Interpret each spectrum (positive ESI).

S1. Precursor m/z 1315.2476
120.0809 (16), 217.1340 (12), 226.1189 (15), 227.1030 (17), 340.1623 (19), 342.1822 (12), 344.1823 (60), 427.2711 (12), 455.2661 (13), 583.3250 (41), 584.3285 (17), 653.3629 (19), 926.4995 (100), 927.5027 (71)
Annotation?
Small ions: 120.0809 C8H10N+. Often a marker: 120.0809 (phenylalanine immonium); isomers are possible. Eluted at 7.6 min.

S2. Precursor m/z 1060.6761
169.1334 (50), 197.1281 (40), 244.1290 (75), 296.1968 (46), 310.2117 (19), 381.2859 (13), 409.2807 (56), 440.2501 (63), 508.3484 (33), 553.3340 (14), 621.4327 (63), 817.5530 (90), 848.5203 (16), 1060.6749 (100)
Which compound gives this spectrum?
Small ions: 169.1334 C9H17N2O+. Eluted at 7.7 min.

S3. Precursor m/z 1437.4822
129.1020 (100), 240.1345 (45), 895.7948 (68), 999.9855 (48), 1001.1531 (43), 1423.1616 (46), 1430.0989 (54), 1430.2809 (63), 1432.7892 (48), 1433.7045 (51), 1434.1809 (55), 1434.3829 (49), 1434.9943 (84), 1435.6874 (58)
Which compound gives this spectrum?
Small ions: 129.1020 C6H13N2O+. Eluted at 7.8 min.

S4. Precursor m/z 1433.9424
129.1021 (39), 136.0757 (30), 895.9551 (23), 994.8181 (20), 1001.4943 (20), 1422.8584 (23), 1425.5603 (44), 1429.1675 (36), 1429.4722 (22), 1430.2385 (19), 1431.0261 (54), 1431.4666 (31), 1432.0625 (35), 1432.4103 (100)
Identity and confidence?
Small ions: 136.0757 C8H10NO+, 129.1021 C6H13N2O+. Often a marker: 136.0757 (tyrosine immonium); isomers are possible. Eluted at 7.8 min.

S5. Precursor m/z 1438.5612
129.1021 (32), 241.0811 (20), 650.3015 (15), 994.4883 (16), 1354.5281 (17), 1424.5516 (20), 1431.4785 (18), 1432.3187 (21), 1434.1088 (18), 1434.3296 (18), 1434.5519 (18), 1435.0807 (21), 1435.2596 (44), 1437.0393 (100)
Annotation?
Small ions: 129.1021 C6H13N2O+. Eluted at 7.9 min.

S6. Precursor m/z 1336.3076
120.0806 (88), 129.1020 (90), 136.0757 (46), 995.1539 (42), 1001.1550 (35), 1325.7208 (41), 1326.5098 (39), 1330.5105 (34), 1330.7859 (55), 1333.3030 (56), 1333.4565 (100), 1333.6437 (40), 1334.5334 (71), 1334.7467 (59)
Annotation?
Small ions: 136.0757 C8H10NO+, 129.1020 C6H13N2O+, 120.0806 C8H10N+. Often a marker: 136.0757 (tyrosine immonium), 120.0806 (phenylalanine immonium); isomers are possible. Eluted at 7.9 min.

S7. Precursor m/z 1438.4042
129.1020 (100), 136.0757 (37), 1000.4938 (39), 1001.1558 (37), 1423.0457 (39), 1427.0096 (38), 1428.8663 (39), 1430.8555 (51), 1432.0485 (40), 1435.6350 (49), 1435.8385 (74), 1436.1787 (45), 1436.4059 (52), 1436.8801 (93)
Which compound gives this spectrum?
Small ions: 136.0757 C8H10NO+, 129.1020 C6H13N2O+. Often a marker: 136.0757 (tyrosine immonium); isomers are possible. Eluted at 7.9 min.

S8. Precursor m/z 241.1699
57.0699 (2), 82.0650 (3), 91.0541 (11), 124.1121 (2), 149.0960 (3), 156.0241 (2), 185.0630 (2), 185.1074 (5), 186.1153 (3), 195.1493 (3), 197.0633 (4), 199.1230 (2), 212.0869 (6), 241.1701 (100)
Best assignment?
Likely formula C16H20N2 ([M+H]+, ion C16H21N2+). Eluted at 8.1 min.
Peaks:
- 241.1701 = precursor
- 199.1230 = C13H15N2+
- 186.1153 = C12H14N2+•
- 185.1074 = C12H13N2+
- 124.1121 = C8H14N+
- 91.0541 = C7H7+
- 82.0650 = C5H8N+
- 57.0699 = C4H9+
Ranked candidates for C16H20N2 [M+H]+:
- Benzathine, c1ccc(CNCCNCc2ccccc2)cc1, p=0.36
- something else, p=0.64

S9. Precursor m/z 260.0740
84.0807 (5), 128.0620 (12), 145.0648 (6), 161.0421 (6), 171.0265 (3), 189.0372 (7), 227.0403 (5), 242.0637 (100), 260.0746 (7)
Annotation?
Likely formula C14H13NO2S ([M+H]+, ion C14H14NO2S+). Eluted at 8.1 min.
Peaks:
- 260.0746 = precursor
- 242.0637 = C14H12NOS+
- 189.0372 = C11H9OS+
- 161.0421 = C10H9S+
- 145.0648 = C10H9O+
- 128.0620 = C10H8+•

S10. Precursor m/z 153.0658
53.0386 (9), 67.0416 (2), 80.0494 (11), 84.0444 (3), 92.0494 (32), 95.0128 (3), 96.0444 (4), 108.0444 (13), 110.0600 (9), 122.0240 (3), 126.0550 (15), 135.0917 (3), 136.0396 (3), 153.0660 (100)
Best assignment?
[M+H]+ of C7H8N2O2, probably N1-Methyl-4-pyridone-3-carboxamide, Cn1ccc(=O)c(C(N)=O)c1. Eluted at 8.2 min.
Peaks:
- 153.0660 = precursor
- 136.0396 = C7H6NO2+
- 126.0550 = C6H8NO2+
- 122.0240 = C6H4NO2+
- 110.0600 = C6H8NO+
- 108.0444 = C6H6NO+
- 96.0444 = C5H6NO+
- 95.0128 = C5H3O2+
- 92.0494 = C6H6N+
- 84.0444 = C4H6NO+
- 80.0494 = C5H6N+
- 53.0386 = C4H5+
Ranked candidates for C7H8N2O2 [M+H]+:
- N1-Methyl-4-pyridone-3-carboxamide, Cn1ccc(=O)c(C(N)=O)c1, p=0.76
- N1-Methyl-2-pyridone-5-carboxamide, Cn1cc(C(N)=O)ccc1=O, p=0.19
- something else, p=0.05

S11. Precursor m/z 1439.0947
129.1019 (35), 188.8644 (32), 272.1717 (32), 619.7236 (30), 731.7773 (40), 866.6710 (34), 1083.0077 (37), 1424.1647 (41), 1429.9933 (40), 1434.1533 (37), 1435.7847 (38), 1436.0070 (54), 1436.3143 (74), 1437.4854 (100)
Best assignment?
Small ions: 129.1019 C6H13N2O+. Eluted at 8.2 min.

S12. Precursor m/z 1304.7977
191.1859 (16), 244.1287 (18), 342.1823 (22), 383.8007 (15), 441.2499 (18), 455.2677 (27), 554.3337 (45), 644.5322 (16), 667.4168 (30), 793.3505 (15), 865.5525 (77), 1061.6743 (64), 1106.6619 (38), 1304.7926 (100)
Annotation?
Unassigned. Eluted at 8.3 min.

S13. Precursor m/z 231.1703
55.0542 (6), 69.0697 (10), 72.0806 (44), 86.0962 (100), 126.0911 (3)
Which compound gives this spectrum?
[M+H]+ of C11H22N2O3; a weak lead is H-Ile-Val-OH, CCC(C)C(N)C(=O)NC(C(=O)O)C(C)C or something close to it. Likely class: Carboxylic acids and derivatives. Eluted at 8.9 min.
Peaks:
- 86.0962 = C5H12N+
- 72.0806 = C4H10N+
- 69.0697 = C5H9+
- 55.0542 = C4H7+
Ranked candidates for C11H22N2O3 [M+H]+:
- H-Ile-Val-OH, CCC(C)C(N)C(=O)NC(C(=O)O)C(C)C, p=0.28
- Leucylvaline, CC(C)CC(N)C(=O)NC(C(=O)O)C(C)C, p=0.06
- something else, p=0.66

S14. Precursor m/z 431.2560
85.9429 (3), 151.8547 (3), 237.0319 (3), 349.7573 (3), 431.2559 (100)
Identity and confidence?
Tentative composition C24H40KO4+. This ion alone may not settle the call. Eluted at 9.0 min.

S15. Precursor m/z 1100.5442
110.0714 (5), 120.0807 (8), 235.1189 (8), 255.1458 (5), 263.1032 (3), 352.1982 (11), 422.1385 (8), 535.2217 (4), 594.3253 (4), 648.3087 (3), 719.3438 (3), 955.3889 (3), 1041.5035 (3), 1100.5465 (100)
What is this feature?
Small ions: 120.0807 C8H10N+, 110.0714 C5H8N3+. Often a marker: 120.0807 (phenylalanine immonium), 110.0714 (histidine immonium); isomers are possible. Eluted at 9.1 min.

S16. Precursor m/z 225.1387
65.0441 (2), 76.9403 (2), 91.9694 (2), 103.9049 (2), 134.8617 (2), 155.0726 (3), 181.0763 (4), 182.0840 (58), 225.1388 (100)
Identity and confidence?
[M+H]+ of C15H16N2; a weak lead is 1-butyl-9H-pyrido[3,4-b]indole, CCCCc1nccc2c1[nH]c1ccccc12 or something close to it. Eluted at 9.3 min.
Peaks:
- 225.1388 = precursor
- 182.0840 = C12H10N2+•
- 181.0763 = C12H9N2+
Ranked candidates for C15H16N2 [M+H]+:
- 1-(2-methylpropyl)-9H-pyrido[3,4-b]indole, CC(C)Cc1nccc2c1[nH]c1ccccc12, p=0.30
- 1-butyl-9H-pyrido[3,4-b]indole, CCCCc1nccc2c1[nH]c1ccccc12, p=0.16
- Marinoquinoline B, CC(C)Cc1nc2ccccc2c2cc[nH]c12, p=0.04
- something else, p=0.50

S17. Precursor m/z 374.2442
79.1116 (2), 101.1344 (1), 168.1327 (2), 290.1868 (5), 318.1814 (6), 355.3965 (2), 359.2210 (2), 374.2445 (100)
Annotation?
Tentative composition C21H32N3O3+. This ion alone may not settle the call. Eluted at 9.5 min.
Peaks:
- 374.2445 = precursor
- 359.2210 = C20H29N3O3+•
- 318.1814 = C17H24N3O3+
- 290.1868 = C16H24N3O2+

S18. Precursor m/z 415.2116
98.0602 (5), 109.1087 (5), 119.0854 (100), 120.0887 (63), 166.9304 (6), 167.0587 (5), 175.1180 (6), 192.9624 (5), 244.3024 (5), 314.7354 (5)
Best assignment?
Tentative composition C24H31O6+. Eluted at 9.7 min.
Peaks:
- 119.0854 = C9H11+
Ranked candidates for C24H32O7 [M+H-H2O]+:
- Schizandrin, COc1cc2c(c(OC)c1OC)-c1c(cc(OC)c(OC)c1OC)CC(C)(O)C(C)C2, p=0.30
- something else, p=0.70

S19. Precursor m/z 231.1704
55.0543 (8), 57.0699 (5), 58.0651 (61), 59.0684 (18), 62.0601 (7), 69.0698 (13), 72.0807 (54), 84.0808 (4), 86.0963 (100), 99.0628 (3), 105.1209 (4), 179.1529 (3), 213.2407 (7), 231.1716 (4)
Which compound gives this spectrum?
[M+H]+ of C11H22N2O3; a weak lead is ValylIsoleucine, CCC(C)C(NC(=O)C(N)C(C)C)C(=O)O or something close to it. Likely class: Carboxylic acids and derivatives. Eluted at 9.7 min.
Peaks:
- 231.1716 = precursor
- 86.0963 = C5H12N+
- 72.0807 = C4H10N+
- 69.0698 = C5H9+
- 62.0601 = C2H8NO+
- 58.0651 = C3H8N+
- 57.0699 = C4H9+
- 55.0543 = C4H7+

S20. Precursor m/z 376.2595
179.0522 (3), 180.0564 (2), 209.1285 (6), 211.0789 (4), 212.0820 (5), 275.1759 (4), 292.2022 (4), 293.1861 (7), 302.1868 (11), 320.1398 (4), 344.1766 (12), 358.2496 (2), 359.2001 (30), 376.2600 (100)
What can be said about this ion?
Tentative composition C21H34N3O3+. Eluted at 9.9 min.

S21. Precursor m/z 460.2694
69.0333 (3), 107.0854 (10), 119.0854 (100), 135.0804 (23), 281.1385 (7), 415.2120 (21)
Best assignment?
Tentative formulas, best first: C26H38NO6+ (score 0.90, explains 100%). Assuming C26H38NO6+: peaks explained: 415.2120 C24H31O6+, 281.1385 C15H21O5+, 135.0804 C9H11O+, 119.0854 C9H11+, 107.0854 C8H11+. Mass differences fit C2H7N to 415.2120. Eluted at 10.0 min.

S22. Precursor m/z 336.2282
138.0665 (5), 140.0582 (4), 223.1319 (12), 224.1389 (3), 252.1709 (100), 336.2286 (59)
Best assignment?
Tentative formulas, best first: C18H30N3O3+ (score 0.43, explains 54%). Eluted at 10.2 min.

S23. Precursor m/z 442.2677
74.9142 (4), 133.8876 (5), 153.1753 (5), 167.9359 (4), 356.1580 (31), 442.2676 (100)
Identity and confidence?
Tentative composition C23H37N3NaO4+. This ion alone may not settle the call. Eluted at 10.2 min.
Peaks:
- 442.2676 = precursor
- 356.1580 = C17H23N3NaO4+

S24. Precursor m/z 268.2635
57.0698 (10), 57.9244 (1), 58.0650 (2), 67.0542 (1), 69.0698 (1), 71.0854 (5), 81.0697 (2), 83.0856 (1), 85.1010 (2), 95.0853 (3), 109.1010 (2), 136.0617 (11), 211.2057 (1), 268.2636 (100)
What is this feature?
Composition C17H34NO+; not identified further. Eluted at 10.3 min.
Peaks:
- 268.2636 = precursor
- 211.2057 = C14H27O+
- 109.1010 = C8H13+
- 95.0853 = C7H11+
- 85.1010 = C6H13+
- 83.0856 = C6H11+
- 81.0697 = C6H9+
- 71.0854 = C5H11+
- 69.0698 = C5H9+
- 67.0542 = C5H7+
- 58.0650 = C3H8N+
- 57.0698 = C4H9+

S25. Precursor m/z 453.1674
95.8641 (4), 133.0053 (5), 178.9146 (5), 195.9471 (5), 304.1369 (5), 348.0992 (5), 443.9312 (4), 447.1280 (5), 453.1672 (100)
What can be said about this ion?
Tentative composition C24H30KO6+. This ion alone may not settle the call. Eluted at 10.3 min.

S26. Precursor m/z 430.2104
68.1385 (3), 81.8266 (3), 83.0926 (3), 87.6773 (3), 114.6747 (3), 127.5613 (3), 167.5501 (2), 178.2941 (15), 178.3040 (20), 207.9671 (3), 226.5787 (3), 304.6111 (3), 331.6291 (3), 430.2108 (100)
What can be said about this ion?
Composition C21H33KN3O4+; not identified further. This ion alone may not settle the call. Eluted at 10.4 min.

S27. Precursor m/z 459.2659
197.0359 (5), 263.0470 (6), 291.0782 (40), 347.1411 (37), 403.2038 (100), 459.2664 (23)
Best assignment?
Tentative composition C27H40O4P+. Eluted at 10.6 min.
Peaks:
- 459.2664 = precursor
- 403.2038 = C23H32O4P+
- 347.1411 = C19H24O4P+
- 291.0782 = C15H16O4P+
- 263.0470 = C13H12O4P+
- 197.0359 = C9H10O3P+

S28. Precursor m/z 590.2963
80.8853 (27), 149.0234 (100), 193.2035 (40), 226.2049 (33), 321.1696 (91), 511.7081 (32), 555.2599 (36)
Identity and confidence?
Likely formula C31H40O10 ([M+NH4]+, ion C31H44NO10+). This scan alone may not settle the call. Eluted at 10.9 min.
Peaks:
- 555.2599 = C31H39O9+
- 321.1696 = C18H25O5+
- 149.0234 = C8H5O3+
Ranked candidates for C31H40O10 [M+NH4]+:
- CC(C)(CO)COC(=O)c1ccc(C(=O)OCC(C)(C)COC(=O)c2ccc(C(=O)OCC(C)(C)CO)cc2)cc1 (in silico), p=0.11
- something else, p=0.89

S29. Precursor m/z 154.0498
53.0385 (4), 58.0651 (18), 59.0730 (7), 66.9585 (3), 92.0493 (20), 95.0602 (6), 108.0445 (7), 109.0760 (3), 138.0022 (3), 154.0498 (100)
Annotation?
Likely formula C7H7NO3 ([M+H]+, ion C7H8NO3+). Eluted at 11.0 min.

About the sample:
Source: Bifidobacterium longum
MS platform: Orbitrap Fusion Lumos
Preparation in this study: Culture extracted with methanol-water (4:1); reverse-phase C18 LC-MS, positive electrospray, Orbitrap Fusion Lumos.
Time: 8 hours
Material: culture
Method: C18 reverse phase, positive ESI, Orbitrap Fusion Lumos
Extract: methanol-water (4:1)
Treatment: cholic acid and deoxycholic acid without GR-7
Project: Bile salt hydrolase Inhibitor (GR-7) and Cholic acid (CA)/Deoxycholic Acid (DCA) treated Bifidobacterium Samples
